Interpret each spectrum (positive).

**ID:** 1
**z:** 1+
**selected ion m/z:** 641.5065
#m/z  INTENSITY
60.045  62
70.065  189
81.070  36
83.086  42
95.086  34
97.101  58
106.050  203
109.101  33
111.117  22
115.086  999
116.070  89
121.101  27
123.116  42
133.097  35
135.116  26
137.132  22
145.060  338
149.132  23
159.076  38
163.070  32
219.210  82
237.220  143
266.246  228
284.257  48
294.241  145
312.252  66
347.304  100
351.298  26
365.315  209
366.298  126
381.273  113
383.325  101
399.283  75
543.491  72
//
[M+H]+ of C36H68N2O7; a weak lead is Topostin D (D640), CCCCCCCCCCCCCC(CC(=O)NCC(=O)NC(CO)C(=O)O)OC(=O)CCCCCCCCCCCC(C)C or something close to it. Confidence 0.52. tR 26.3 min.
Chance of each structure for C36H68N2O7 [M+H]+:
NAGlySer 15:0/16:0, CCCCCCCCCCCCCCC(=O)OC(CCCCCCCC)CCCCCCC(=O)NCC(=O)NC(CO)C(=O)O (9%)
CC(C)CCCCCCCCCCCC(=O)OC(CCCCCCCCCCC(C)C)CC(=O)NCC(=O)NC(CO)C(=O)O (7%)
Topostin D (D640), CCCCCCCCCCCCCC(CC(=O)NCC(=O)NC(CO)C(=O)O)OC(=O)CCCCCCCCCCCC(C)C (7%)
not listed (77%)
Fragment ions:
60.045 C2H6NO+
70.065 C4H8N+
83.086 C6H11+
97.101 C7H13+
106.050 C3H8NO3+
115.086 C5H11N2O+
116.070 C5H10NO2+
123.116 C9H15+
145.060 C5H9N2O3+
219.210 C16H27+
237.220 C16H29O+
266.246 C17H32NO+
284.257 C17H34NO2+
294.241 C18H32NO2+
312.252 C18H34NO3+
347.304 C22H39N2O+
365.315 C22H41N2O2+
366.298 C22H40NO3+
381.273 C21H37N2O4+
383.325 C22H43N2O3+
399.283 C21H39N2O5+

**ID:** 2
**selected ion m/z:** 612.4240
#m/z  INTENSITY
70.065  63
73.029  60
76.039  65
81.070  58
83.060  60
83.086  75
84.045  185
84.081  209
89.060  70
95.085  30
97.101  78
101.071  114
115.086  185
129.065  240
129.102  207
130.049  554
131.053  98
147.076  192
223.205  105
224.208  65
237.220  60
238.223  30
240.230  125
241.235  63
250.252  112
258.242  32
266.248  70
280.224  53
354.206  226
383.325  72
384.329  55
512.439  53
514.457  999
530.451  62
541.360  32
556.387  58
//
Ion C32H63NNaO6S+, likely [M+Na]+ of C32H63NO6S; structure open. This ion alone may not settle the call. Confidence 0.75. tR 26.3 min.
Fragment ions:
70.065 C4H8N+
73.029 C3H5O2+
76.039 C2H6NO2+
81.070 C6H9+
83.086 C6H11+
84.045 C4H6NO+
84.081 C5H10N+
97.101 C7H13+
130.049 C5H8NO3+
223.205 C15H27O+
237.220 C16H29O+
250.252 C17H32N+
266.248 C17H32NO+
280.224 C15H31NNaO2+
354.206 C17H33NNaO3S+
384.329 C23H46NOS+
514.457 C32H61NNaO2+ loss of H2O4S

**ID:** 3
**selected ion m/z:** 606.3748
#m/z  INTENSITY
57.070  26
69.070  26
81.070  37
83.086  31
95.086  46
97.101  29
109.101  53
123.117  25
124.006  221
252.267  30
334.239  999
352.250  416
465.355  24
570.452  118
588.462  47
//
Ion formula C30H57NO9P+; adduct and structure open. A better scan would help confirm this. tR 26.3 min.

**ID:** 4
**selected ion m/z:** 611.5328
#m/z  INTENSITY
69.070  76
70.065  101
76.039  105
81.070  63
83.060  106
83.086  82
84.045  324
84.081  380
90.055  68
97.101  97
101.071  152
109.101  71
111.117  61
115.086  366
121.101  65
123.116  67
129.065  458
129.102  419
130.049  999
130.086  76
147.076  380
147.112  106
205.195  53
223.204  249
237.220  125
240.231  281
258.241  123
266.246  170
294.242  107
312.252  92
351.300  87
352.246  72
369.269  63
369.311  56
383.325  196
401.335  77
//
Likely (3-(tetradecanoyloxy)hexadecanoyl)lysine, CCCCCCCCCCCCCC(=O)OC(CCCCCCCCCCCCC)CC(=O)NC(CCCCN)C(=O)O or a close isomer (C36H70N2O5, [M+H]+). Confidence 0.78. tR 26.2 min.
Fragment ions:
69.070 C5H9+
70.065 C4H8N+
76.039 C2H6NO2+
81.070 C6H9+
83.060 C4H7N2+
83.086 C6H11+
84.045 C4H6NO+
84.081 C5H10N+
90.055 C3H8NO2+
97.101 C7H13+
101.071 C4H9N2O+
109.101 C8H13+
111.117 C8H15+
115.086 C5H11N2O+
121.101 C9H13+
123.116 C9H15+
129.065 C5H9N2O2+
129.102 C6H13N2O+
130.049 C5H8NO3+
130.086 C6H12NO2+
147.076 C5H11N2O3+
147.112 C6H15N2O2+
205.195 C15H25+
223.204 C15H27O+
240.231 C15H30NO+
294.242 C18H32NO2+
312.252 C18H34NO3+
351.300 C21H39N2O2+
369.311 C21H41N2O3+
383.325 C22H43N2O3+
401.335 C22H45N2O4+

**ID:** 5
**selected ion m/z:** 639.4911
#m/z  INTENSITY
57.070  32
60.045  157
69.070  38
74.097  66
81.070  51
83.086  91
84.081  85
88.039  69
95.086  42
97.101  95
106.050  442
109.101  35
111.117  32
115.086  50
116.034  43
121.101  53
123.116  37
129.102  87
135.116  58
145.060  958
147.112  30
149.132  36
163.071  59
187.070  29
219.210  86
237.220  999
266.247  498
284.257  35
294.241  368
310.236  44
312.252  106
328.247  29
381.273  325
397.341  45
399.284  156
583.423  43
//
Ion C36H67N2O7+, likely [M+H]+ of C36H66N2O7; structure open. Class: Carboxylic acids and derivatives. Confidence 0.99. tR 26.2 min.
Chance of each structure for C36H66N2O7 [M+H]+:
CC(C)CCCCCCCC=CCCC(=O)OC(CCCCCCCCCCC(C)C)CC(=O)NCC(=O)NC(CO)C(=O)O (30%)
CCCCCC=CCCCCCCCC(=O)OC(CCCCCCCC)CCCCCCC(=O)NCC(=O)NC(CO)C(=O)O (11%)
not listed (59%)
Fragment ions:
60.045 C2H6NO+
74.097 C4H12N+
81.070 C6H9+
83.086 C6H11+
84.081 C5H10N+
88.039 C3H6NO2+
95.086 C7H11+
97.101 C7H13+
106.050 C3H8NO3+
115.086 C5H11N2O+
116.034 C4H6NO3+
121.101 C9H13+
129.102 C6H13N2O+
135.116 C10H15+
145.060 C5H9N2O3+
163.071 C5H11N2O4+
219.210 C16H27+
237.220 C16H29O+
266.247 C17H32NO+
294.241 C18H32NO2+
310.236 C18H32NO3+
312.252 C18H34NO3+
381.273 C21H37N2O4+
397.341 C23H45N2O3+
399.284 C21H39N2O5+

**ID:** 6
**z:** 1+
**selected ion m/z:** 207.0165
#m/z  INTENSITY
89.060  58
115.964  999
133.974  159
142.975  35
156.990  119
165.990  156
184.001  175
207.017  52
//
Likely inorganic or metal-containing ion. Confidence 0.80. tR 26.3 min.

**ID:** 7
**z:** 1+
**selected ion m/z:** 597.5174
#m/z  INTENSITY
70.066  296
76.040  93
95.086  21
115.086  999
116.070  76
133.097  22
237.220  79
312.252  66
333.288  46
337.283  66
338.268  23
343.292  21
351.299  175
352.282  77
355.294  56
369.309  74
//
Ion C35H69N2O5+, likely [M+H]+ of C35H68N2O5; structure open. Confidence 0.97. tR 26.2 min.
Chance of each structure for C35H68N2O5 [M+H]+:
CCCCCCCCCCCCC(CC(=O)NC(CCCN)C(=O)O)OC(=O)CCCCCCCCCCCC(C)C (in silico) (10%)
CC(C)CCCCCCCCCCCC(=O)OC(CCCCCCCCCC(C)C)CC(=O)NC(CCCN)C(=O)O (in silico) (5%)
CCCCCCCCCCCCCCC(=O)OC(CCCCCCC)CCCCCCC(=O)NC(CCCN)C(=O)O (3%)
5-amino-2-(9-undecanoyloxynonadecanoylamino)pentanoic acid, CCCCCCCCCCC(=O)OC(CCCCCCCCCC)CCCCCCCC(=O)NC(CCCN)C(=O)O (3%)
not listed (79%)
Fragment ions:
70.066 C4H8N+
76.040 C2H6NO2+
115.086 C5H11N2O+
116.070 C5H10NO2+
237.220 C16H29O+
312.252 C18H34NO3+
351.299 C21H39N2O2+
355.294 C20H39N2O3+
369.309 C21H41N2O3+

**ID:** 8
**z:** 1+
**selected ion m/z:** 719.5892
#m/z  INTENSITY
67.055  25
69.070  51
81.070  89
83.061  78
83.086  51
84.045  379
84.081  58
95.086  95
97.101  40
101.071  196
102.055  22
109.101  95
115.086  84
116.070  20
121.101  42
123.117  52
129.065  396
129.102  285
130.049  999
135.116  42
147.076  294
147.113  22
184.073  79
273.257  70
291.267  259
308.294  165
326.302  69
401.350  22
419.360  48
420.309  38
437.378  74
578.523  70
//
Ion formula probably C43H79N2O6+. Confidence 0.69. tR 26.3 min.
Chance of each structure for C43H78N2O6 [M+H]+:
CCCCCCCCC=CCCCCCCCC(=O)OC(CCCCCCCC=CCCCCCCCC)CC(=O)NC(CCC(N)=O)C(=O)O (in silico) (11%)
CCCCCCCCC=CCCCCCCCC(=O)OC(C=CCCCCCCCC)CCCCCCCCC(=O)NC(CCC(N)=O)C(=O)O (in silico) (3%)
CCCCCCC=CCCCCCCCC(=O)OC(CCCC=CCCCCCCCC)CCCCCCCC(=O)NC(CCC(N)=O)C(=O)O (in silico) (3%)
not listed (83%)
Fragment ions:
69.070 C5H9+
81.070 C6H9+
83.061 C4H7N2+
83.086 C6H11+
84.045 C4H6NO+
84.081 C5H10N+
95.086 C7H11+
101.071 C4H9N2O+
109.101 C8H13+
115.086 C5H11N2O+
121.101 C9H13+
123.117 C9H15+
129.065 C5H9N2O2+
129.102 C6H13N2O+
130.049 C5H8NO3+
135.116 C10H15+
147.076 C5H11N2O3+
273.257 C20H33+
291.267 C20H35O+
308.294 C20H38NO+

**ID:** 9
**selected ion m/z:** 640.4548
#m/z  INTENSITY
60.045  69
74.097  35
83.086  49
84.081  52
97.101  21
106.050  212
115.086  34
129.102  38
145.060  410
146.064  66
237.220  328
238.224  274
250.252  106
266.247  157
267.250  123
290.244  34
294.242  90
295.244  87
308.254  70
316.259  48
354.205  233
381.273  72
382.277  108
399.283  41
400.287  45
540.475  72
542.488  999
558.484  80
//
By mass alone: 145.060 C5H9N2O3+, 106.050 C3H8NO3+, 84.081 C5H10N+, 60.045 C2H6NO+. No formula scored well. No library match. tR 26.3 min.

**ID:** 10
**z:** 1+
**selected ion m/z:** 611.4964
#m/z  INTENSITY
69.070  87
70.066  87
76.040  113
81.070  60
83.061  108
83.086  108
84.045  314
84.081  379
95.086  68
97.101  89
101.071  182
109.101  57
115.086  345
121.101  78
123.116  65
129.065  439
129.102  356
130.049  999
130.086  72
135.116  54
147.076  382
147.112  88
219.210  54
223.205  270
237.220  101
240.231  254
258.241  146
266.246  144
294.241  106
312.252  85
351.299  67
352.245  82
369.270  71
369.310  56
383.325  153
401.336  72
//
Ion C35H67N2O6+, likely [M+H]+ of C35H66N2O6; structure open. Confidence 0.79. tR 26.2 min.
Chance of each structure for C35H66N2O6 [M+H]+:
CC(C)CCCCCCCCCCCC(=O)OC(CCCCCCCCCC(C)C)CC(=O)NC(CCC(N)=O)C(=O)O (in silico) (8%)
CCCCCCCCCCCCCC(=O)OC(CCCCCCCCCCCCC)CC(=O)NC(CCC(N)=O)C(=O)O (in silico) (3%)
not listed (89%)
Fragment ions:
69.070 C5H9+
70.066 C4H8N+
76.040 C2H6NO2+
81.070 C6H9+
83.061 C4H7N2+
83.086 C6H11+
84.045 C4H6NO+
84.081 C5H10N+
95.086 C7H11+
97.101 C7H13+
101.071 C4H9N2O+
109.101 C8H13+
115.086 C5H11N2O+
121.101 C9H13+
123.116 C9H15+
129.065 C5H9N2O2+
129.102 C6H13N2O+
130.049 C5H8NO3+
130.086 C6H12NO2+
135.116 C10H15+
147.076 C5H11N2O3+
147.112 C6H15N2O2+
219.210 C16H27+
223.205 C15H27O+
240.231 C15H30NO+
266.246 C17H32NO+
294.241 C18H32NO2+
312.252 C18H34NO3+
351.299 C21H39N2O2+
369.310 C21H41N2O3+
383.325 C22H43N2O3+
401.336 C22H45N2O4+

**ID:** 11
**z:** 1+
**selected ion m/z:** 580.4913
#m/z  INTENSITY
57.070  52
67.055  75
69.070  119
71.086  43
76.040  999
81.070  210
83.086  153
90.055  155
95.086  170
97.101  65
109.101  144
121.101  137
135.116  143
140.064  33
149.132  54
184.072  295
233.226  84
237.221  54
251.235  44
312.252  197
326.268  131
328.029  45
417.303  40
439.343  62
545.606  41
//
[M+H]+ of C35H65NO5; a weak lead is 2-[9-[(Z)-hexadec-9-enoyl]oxyheptadecanoylamino]acetic acid, CCCCCCC=CCCCCCCCC(=O)OC(CCCCCCCC)CCCCCCCC(=O)NCC(=O)O or something close to it. Class: Carboxylic acids and derivatives. Confidence 0.52. tR 26.2 min.
Chance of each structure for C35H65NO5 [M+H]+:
2-[9-[(Z)-hexadec-9-enoyl]oxyheptadecanoylamino]acetic acid, CCCCCCC=CCCCCCCCC(=O)OC(CCCCCCCC)CCCCCCCC(=O)NCC(=O)O (12%)
2-[8-[(Z)-heptadec-9-enoyl]oxyhexadecanoylamino]acetic acid, CCCCCCCC=CCCCCCCCC(=O)OC(CCCCCCCC)CCCCCCC(=O)NCC(=O)O (7%)
not listed (81%)
Fragment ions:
57.070 C4H9+
67.055 C5H7+
69.070 C5H9+
71.086 C5H11+
76.040 C2H6NO2+
81.070 C6H9+
83.086 C6H11+
90.055 C3H8NO2+
95.086 C7H11+
97.101 C7H13+
109.101 C8H13+
121.101 C9H13+
135.116 C10H15+
149.132 C11H17+
184.072 C9H12O4+•
233.226 C17H29+
237.221 C16H29O+
312.252 C18H34NO3+
326.268 C19H36NO3+

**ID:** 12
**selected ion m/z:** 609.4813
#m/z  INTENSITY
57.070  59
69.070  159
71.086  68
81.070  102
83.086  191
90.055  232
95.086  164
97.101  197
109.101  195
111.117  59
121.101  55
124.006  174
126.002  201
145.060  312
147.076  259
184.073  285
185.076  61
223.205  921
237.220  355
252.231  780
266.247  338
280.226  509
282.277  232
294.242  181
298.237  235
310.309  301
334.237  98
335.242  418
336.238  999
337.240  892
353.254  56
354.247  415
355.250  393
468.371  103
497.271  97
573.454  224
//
Ion formula probably C35H65N2O6+. Confidence 0.63. tR 26.2 min.
Fragment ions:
57.070 C4H9+
69.070 C5H9+
71.086 C5H11+
81.070 C6H9+
83.086 C6H11+
90.055 C3H8NO2+
95.086 C7H11+
97.101 C7H13+
109.101 C8H13+
111.117 C8H15+
121.101 C9H13+
145.060 C5H9N2O3+
147.076 C5H11N2O3+
184.073 C9H12O4+•
223.205 C15H27O+
237.220 C16H29O+
252.231 C16H30NO+
266.247 C17H32NO+
280.226 C17H30NO2+
294.242 C18H32NO2+
298.237 C17H32NO3+
334.237 C20H32NO3+
335.242 C17H35O6+
336.238 C16H34NO6+

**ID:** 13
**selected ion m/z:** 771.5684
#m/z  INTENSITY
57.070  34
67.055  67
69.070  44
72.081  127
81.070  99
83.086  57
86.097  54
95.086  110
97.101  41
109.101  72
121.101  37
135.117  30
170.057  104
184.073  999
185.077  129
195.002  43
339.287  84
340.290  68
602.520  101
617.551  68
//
Probably PE 38:3, C43H80NO8P, as [M+H]+. The selected precursor is its M+1 isotope peak. Confidence 0.85. tR 26.2 min.

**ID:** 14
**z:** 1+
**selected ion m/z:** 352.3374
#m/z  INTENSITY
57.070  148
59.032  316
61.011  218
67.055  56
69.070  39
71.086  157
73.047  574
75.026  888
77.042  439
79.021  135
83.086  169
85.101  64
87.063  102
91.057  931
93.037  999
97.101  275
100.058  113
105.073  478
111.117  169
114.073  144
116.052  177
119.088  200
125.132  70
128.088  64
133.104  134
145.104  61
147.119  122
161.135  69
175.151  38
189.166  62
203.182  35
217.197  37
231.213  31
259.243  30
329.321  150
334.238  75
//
By mass alone: 125.132 C9H17+, 111.117 C8H15+, 97.101 C7H13+, 85.101 C6H13+, 83.086 C6H11+, 71.086 C5H11+, 67.055 C5H7+, 57.070 C4H9+. No formula scored well. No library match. tR 26.3 min.

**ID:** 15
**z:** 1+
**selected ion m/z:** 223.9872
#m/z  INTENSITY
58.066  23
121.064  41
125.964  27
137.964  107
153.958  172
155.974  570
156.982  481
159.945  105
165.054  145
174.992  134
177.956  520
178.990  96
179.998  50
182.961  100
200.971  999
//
Likely inorganic or metal-containing ion. Confidence 0.80. tR 26.2 min.

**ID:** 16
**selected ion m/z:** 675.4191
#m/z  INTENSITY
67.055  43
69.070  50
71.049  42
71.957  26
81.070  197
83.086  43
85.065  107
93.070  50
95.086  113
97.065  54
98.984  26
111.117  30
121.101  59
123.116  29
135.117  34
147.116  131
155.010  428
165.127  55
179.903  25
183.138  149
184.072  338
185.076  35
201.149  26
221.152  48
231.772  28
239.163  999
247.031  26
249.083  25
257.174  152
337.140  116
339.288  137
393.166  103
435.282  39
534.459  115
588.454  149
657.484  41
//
By mass alone: 147.116 C11H15+, 121.101 C9H13+, 97.065 C6H9O+, 95.086 C7H11+, 93.070 C7H9+, 85.065 C5H9O+, 81.070 C6H9+. Ranked ion formulas (unconfirmed): C40H60NaO7+ (score 0.15, explains 96%). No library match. tR 26.3 min.

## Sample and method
Organism: Aquimarina amphilecti
MS platform: Q Exactive Plus
Preparation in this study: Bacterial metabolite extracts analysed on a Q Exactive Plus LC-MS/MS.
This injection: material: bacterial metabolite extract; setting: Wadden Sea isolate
Data set: microbeMASST submission MPI Bremen
MassIVE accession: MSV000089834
